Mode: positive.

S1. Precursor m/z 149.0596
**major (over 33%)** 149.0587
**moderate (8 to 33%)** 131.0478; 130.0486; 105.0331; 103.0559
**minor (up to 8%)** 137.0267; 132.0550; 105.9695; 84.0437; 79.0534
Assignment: Likely formula C9H8O2 ([M+H]+, ion C9H9O2+). Retention 0.5 min.

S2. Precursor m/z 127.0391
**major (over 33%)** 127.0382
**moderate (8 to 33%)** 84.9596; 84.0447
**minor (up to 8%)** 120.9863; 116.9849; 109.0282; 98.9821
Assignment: Neutral losses: H2O to 109.0282. No confident formula. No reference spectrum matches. Retention 0.6 min.

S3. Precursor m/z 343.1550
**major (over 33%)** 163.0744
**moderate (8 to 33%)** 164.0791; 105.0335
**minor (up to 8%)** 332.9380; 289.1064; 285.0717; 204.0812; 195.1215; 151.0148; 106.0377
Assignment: [M+H]+ of C20H22O5; a weak lead is Di(propylene glycol) dibenzoate, CC(COCC(C)OC(=O)c1ccccc1)OC(=O)c1ccccc1 or something close to it. A better scan would help confirm this. Estimated probability 0.69. Retention 0.7 min.
Chance of each structure for C20H22O5 [M+H]+: Di(propylene glycol) dibenzoate, CC(COCC(C)OC(=O)c1ccccc1)OC(=O)c1ccccc1 (0.46); 2-(2-benzoyloxypropoxy)propyl benzoate, CC(COC(=O)c1ccccc1)OCC(C)OC(=O)c1ccccc1 (0.08); 3-(3-benzoyloxypropoxy)propyl benzoate, O=C(OCCCOCCCOC(=O)c1ccccc1)c1ccccc1 (0.06); none of these (0.40)
Peaks: 105.0335 C7H5O+; 163.0744 C10H11O2+ (loss of C10H12O3); 289.1064 C16H17O5+ (loss of C4H6)

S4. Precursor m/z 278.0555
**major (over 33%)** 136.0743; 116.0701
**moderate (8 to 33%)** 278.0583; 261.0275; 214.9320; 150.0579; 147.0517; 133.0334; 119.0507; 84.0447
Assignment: Tentative composition C10H13N3NaO3S+. This ion alone may not settle the call. Estimated probability 0.71. Retention 0.7 min.
Peaks: 84.0447 C4H6NO+ (loss of C6H7N2NaO2S); 116.0701 C5H10NO2+ (loss of C5H3N2NaOS); 136.0743 C6H11NNaO+ (loss of C4H2N2O2S); 278.0583 precursor

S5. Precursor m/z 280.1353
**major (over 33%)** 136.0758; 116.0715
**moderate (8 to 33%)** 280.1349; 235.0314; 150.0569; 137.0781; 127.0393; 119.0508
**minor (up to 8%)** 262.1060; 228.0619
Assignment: By mass alone: 116.0715 C5H10NO2+. Ranked ion formulas (unconfirmed): C15H19FNO3+ (score 0.33, explains 55%); C18H18NO2+ (score 0.17, explains 35%). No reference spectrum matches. Retention 0.7 min.

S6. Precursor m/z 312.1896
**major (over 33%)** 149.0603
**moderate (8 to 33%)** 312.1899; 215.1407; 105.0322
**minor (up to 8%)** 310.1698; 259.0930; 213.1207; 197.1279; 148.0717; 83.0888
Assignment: [M+H]+ of C15H25N3O4; a weak lead is Val-pro-pro, CC(C)C(N)C(=O)N1CCCC1C(=O)N1CCCC1C(=O)O or something close to it. A better scan would help confirm this. Estimated probability 0.63. Retention 0.7 min.
Chance of each structure for C15H25N3O4 [M+H]+: Val-pro-pro, CC(C)C(N)C(=O)N1CCCC1C(=O)N1CCCC1C(=O)O (0.63); none of these (0.37)
Peaks: 149.0603 C9H9O2+ (loss of C6H17N3O2); 215.1407 C10H19N2O3+ (loss of C5H7NO); 312.1899 precursor

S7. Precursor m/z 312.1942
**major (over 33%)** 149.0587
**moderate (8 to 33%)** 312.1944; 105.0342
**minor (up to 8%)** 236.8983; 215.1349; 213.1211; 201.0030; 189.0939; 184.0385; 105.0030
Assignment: Tentative composition C20H26NO2+. A better scan would help confirm this. Estimated probability 0.72. Retention 0.7 min.
Peaks: 105.0342 C7H5O+; 149.0587 C9H9O2+ (loss of C11H17N); 312.1944 precursor

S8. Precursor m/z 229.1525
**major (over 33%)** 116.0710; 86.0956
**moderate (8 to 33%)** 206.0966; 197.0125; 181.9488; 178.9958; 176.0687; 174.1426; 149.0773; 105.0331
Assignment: By mass alone: 86.0956 C5H12N+. No confident formula. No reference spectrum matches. Retention 0.8 min.

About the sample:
Organism: Homo sapiens
Mass spectrometer: impact
Time: day 24
Material: feces
Extract: ethanol-water (9:1)
Clinical group: healthy
Method: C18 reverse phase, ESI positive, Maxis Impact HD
Dataset: Malawi Legume Study
Keywords: Stool, metabolomics
Repository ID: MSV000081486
